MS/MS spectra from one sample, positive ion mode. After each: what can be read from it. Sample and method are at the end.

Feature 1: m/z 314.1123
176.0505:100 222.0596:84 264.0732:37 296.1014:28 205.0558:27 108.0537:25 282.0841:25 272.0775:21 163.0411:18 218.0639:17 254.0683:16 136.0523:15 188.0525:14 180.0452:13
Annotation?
Likely calcium adduct ion: CaC16H22N2S+. (p = 0.56). It comes off at 2.8 min.

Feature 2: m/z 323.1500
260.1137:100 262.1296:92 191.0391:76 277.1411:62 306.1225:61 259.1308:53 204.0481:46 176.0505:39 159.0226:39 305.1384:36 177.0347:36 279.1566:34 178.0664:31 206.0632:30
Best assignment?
Best ion formula, uncertain: C17H23O6+. A better scan would help confirm this. Much of the strong signal is not assigned to this ion. It comes off at 3.0 min.

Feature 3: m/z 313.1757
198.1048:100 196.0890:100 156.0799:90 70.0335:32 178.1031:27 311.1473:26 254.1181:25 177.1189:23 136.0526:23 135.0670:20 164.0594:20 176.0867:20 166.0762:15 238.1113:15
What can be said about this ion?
Formula: undetermined. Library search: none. It comes off at 2.9 min.

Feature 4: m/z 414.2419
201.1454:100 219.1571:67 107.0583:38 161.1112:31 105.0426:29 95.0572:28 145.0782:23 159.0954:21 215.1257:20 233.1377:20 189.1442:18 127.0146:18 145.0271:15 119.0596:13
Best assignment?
By mass alone: 119.0596 C7H7N2+. Formula: undetermined. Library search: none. It comes off at 3.4 min.

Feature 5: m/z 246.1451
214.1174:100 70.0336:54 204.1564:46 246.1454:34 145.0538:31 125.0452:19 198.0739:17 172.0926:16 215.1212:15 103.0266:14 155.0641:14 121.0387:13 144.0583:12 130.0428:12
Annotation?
Neutral losses: CH4O to 214.1174. Formula: undetermined. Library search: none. It comes off at 3.1 min.

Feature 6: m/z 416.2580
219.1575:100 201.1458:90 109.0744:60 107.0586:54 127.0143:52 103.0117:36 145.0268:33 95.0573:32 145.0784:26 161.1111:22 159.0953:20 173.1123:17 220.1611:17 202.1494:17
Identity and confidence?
Formula: undetermined. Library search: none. It comes off at 3.4 min.

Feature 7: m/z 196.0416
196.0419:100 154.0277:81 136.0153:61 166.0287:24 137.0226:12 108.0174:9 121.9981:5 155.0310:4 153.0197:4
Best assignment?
Likely calcium adduct ion: CaC9H11NNa+. (p = 0.61). It comes off at 3.2 min.

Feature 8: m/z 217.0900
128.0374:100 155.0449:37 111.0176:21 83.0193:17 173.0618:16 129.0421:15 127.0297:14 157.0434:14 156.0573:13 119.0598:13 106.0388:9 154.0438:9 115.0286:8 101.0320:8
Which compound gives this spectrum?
Formula: undetermined. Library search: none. It comes off at 2.9 min.

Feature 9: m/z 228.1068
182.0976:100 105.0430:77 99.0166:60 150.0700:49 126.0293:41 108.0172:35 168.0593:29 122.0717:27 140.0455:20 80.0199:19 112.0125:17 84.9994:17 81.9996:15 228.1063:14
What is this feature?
Formula: undetermined. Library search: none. It comes off at 2.9 min.

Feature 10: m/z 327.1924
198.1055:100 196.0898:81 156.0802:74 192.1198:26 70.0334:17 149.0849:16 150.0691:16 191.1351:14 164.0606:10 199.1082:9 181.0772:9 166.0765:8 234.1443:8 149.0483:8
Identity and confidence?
Formula: undetermined. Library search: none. It comes off at 3.3 min.

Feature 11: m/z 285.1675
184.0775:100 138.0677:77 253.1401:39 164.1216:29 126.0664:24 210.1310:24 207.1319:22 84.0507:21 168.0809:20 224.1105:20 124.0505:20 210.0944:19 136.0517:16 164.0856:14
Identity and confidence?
Neutral losses: CH4O to 253.1401. By mass alone: 124.0505 C5H6N3O+. Formula: undetermined. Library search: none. It comes off at 2.9 min.

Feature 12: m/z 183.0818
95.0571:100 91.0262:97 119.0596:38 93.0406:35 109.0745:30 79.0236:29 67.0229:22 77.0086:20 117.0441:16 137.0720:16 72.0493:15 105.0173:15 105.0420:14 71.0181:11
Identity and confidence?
Formula: undetermined. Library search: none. It comes off at 3.3 min.

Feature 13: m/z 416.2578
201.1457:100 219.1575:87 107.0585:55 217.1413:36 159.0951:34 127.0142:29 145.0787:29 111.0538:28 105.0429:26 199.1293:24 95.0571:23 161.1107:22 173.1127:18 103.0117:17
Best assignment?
Formula: undetermined. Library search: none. It comes off at 3.3 min.

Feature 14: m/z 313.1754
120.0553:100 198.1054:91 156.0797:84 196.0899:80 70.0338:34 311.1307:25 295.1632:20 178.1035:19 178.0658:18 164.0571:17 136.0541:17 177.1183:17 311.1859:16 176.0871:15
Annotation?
Neutral losses: H2O to 295.1632. By mass alone: 120.0553 C6H6N3+. Formula: undetermined. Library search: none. It comes off at 2.9 min.

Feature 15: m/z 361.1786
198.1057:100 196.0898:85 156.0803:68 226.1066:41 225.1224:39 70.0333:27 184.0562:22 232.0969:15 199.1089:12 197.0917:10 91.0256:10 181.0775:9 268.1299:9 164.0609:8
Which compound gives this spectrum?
By mass alone: 156.0803 C11H10N+. Formula: undetermined. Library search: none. It comes off at 3.3 min.

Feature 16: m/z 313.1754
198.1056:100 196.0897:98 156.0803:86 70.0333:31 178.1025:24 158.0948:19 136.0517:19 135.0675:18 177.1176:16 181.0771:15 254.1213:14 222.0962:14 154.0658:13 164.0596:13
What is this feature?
Formula: undetermined. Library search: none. It comes off at 2.9 min.

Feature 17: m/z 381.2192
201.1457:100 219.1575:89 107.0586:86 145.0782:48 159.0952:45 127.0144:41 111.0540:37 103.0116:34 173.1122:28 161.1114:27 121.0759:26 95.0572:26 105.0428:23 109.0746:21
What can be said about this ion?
By mass alone: 121.0759 C7H9N2+. Formula: undetermined. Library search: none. It comes off at 3.2 min.

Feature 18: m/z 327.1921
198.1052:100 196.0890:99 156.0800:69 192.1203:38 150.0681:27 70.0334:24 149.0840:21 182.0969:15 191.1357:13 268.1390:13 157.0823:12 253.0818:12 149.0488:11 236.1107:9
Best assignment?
Formula: undetermined. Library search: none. It comes off at 3.2 min.

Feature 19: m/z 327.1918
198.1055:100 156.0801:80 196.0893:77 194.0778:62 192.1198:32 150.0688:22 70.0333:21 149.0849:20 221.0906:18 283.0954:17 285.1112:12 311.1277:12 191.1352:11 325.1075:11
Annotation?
Formula: undetermined. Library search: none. It comes off at 3.1 min.

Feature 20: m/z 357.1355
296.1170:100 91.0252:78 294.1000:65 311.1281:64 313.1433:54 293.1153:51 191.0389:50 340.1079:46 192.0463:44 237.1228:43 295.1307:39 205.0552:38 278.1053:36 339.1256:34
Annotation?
Neutral losses: NH3 to 340.1079, CH2O2 to 311.1281. Formula: undetermined. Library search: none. It comes off at 3.0 min.

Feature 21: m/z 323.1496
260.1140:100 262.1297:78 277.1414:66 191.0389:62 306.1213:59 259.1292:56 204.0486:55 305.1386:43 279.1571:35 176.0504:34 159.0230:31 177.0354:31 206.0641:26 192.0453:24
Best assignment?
Best ion formula, uncertain: C17H23O6+. A better scan would help confirm this. Much of the strong signal is not assigned to this ion. It comes off at 2.9 min.

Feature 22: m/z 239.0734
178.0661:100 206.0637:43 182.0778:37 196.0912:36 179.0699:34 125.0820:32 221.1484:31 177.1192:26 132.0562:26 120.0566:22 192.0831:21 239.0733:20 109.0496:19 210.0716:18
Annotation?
By mass alone: 125.0820 C5H9N4+. Formula: undetermined. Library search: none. It comes off at 2.8 min.

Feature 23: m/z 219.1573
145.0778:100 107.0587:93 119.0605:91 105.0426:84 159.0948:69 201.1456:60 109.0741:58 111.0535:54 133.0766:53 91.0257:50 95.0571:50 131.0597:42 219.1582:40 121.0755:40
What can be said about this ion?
Neutral losses: H2O to 201.1456. Formula: undetermined. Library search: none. It comes off at 3.2 min.

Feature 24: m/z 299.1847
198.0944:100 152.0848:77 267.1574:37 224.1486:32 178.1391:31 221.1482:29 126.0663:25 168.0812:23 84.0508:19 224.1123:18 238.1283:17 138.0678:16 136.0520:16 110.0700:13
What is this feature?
Neutral losses: CH4O to 267.1574. Formula: undetermined. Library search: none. It comes off at 3.2 min.

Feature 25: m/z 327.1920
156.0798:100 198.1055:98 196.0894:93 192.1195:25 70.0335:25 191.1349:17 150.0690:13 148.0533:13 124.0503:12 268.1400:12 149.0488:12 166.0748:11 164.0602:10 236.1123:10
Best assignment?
By mass alone: 124.0503 C5H6N3O+. Formula: undetermined. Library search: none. It comes off at 3.1 min.

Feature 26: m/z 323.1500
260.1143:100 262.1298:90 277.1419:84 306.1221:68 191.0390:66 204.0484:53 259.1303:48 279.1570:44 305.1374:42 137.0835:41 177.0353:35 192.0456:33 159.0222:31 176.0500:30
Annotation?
Best ion formula, uncertain: C17H23O6+. A better scan would help confirm this. Much of the strong signal is not assigned to this ion. It comes off at 2.9 min.

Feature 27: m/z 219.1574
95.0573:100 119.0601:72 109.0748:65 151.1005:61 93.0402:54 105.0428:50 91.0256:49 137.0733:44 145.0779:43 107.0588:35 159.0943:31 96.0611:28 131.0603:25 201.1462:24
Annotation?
Neutral losses: H2O to 201.1462. Formula: undetermined. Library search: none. It comes off at 3.3 min.

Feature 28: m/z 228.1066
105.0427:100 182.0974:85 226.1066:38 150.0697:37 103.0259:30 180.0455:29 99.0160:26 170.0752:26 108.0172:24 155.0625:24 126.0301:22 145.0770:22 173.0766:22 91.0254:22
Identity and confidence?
Formula: undetermined. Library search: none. It comes off at 2.9 min.

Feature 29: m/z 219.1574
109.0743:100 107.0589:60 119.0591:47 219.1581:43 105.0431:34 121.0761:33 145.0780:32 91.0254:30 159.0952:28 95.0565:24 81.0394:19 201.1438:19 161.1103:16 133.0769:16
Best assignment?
Formula: undetermined. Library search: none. It comes off at 3.4 min.

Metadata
Study organism: Several mushrooms species
Acquired on: impact HD
Study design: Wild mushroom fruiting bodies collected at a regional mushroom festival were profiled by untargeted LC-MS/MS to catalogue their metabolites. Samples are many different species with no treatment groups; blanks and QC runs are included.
Sample metadata: setting: wild collected, mushroom festival, rural; extract: methanol; material: mushroom fruiting body tissue
Dataset: Mount Pisgah Mushrooms 2019 Samples
Repository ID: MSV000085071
